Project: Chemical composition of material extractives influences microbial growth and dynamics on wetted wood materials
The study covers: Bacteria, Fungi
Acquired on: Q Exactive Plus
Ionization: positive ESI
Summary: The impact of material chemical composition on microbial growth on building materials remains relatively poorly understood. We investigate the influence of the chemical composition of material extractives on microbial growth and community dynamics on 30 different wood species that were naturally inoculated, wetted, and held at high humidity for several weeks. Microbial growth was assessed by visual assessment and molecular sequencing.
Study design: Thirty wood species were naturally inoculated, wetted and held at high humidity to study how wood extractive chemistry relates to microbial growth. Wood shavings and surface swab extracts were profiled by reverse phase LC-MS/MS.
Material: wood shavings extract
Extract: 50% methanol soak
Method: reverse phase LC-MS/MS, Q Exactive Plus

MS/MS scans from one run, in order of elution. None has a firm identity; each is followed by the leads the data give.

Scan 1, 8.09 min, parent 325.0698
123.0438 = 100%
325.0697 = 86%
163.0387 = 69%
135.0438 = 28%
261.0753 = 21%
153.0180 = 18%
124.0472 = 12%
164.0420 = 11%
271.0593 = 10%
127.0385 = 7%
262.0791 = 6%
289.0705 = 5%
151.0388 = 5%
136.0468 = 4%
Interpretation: The ion at 163.0387 would be the monomer if this is a proton-bound dimer. Candidate ion formulas, none certain: C18H13O6+, score 0.73; C10H17N2O8S+, score 0.25. Assuming C18H13O6+: fragments: 271.0593 C15H11O5+, 163.0387 C9H7O3+, 153.0180 C7H5O4+, 151.0388 C8H7O3+, 135.0438 C8H7O2+, 127.0385 C6H7O3+, 123.0438 C7H7O2+. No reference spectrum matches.

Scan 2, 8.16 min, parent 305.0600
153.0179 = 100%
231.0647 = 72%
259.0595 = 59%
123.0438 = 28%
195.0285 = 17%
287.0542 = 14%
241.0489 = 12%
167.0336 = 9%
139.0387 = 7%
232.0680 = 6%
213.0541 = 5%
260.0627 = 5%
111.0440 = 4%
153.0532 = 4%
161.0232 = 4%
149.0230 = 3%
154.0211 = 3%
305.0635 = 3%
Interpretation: Low-mass fragments fit 139.0387 C7H7O3+, 123.0438 C7H7O2+. Formula: undetermined. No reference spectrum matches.

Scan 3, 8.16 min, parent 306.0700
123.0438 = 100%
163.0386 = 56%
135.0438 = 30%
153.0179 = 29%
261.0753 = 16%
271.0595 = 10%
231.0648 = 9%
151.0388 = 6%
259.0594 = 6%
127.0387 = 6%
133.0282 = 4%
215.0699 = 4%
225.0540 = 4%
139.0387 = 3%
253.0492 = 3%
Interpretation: Low-mass fragments fit 127.0387 C6H7O3+, 123.0438 C7H7O2+. Formula: undetermined. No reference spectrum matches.

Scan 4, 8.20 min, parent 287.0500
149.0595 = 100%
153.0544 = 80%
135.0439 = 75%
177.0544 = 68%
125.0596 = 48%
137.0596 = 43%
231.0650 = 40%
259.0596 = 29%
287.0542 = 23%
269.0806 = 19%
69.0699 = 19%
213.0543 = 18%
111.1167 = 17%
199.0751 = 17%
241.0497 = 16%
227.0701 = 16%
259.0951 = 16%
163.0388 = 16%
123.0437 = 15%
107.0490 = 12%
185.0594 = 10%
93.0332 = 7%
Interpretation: Low-mass fragments fit 107.0490 C7H7O+, 93.0332 C6H5O+, 69.0699 C5H9+. Candidate ion formulas, none certain: C13H16ClO3S+, score 0.13. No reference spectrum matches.

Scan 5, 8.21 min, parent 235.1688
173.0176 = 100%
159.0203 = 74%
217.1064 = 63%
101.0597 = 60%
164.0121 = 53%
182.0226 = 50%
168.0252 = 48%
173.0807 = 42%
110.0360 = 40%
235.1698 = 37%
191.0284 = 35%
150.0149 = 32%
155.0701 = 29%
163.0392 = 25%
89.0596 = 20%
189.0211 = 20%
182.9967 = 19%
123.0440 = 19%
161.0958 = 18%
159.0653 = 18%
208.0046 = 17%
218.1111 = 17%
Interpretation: Tentative composition C15H23O2+. Much of the strong signal is not assigned to this ion.

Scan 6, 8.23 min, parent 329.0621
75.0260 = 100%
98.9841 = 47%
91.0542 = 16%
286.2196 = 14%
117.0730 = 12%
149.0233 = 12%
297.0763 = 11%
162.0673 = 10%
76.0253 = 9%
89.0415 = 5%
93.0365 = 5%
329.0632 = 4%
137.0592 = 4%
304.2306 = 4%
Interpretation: Tentative composition C15H14NaO7+. This ion alone may not settle the call. Much of the strong signal is not assigned to this ion.

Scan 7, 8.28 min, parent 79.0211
79.0211 = 100% C2H7OS+ precursor
63.9978 = 59%
61.0108 = 21% C2H5S+
62.0187 = 4%
62.9899 = 3% CH3OS+
Interpretation: Likely Dimethyl sulfoxide, C[S+](C)[O-] or a close isomer (C2H6OS, [M+H]+).
Possible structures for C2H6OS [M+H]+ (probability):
Dimethyl sulfoxide, C[S+](C)[O-]: 45%
other: 55%

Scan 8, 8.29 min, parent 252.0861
120.0807 = 100% C8H10N+ phenylalanine immonium
206.0812 = 86% C11H12NO3+
101.0596 = 58% C5H9O2+
188.0703 = 54% C11H10NO2+
120.0569 = 30% C8H8O+•
149.0231 = 27% C8H5O3+
146.0599 = 15% C9H8NO+
59.0492 = 12% C3H7O+
163.0752 = 4% C10H11O2+
145.1016 = 4% C11H13+
207.0842 = 4%
150.0264 = 4%
233.1174 = 3%
145.0645 = 3%
175.1121 = 3%
Interpretation: [M+H]+ of C12H13NO5, probably n-carboxyacetyl-d-phenylalanine, O=C(O)CC(=O)NC(Cc1ccccc1)C(=O)O.
Possible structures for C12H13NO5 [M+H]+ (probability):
n-carboxyacetyl-d-phenylalanine, O=C(O)CC(=O)NC(Cc1ccccc1)C(=O)O: 71%
other: 29%
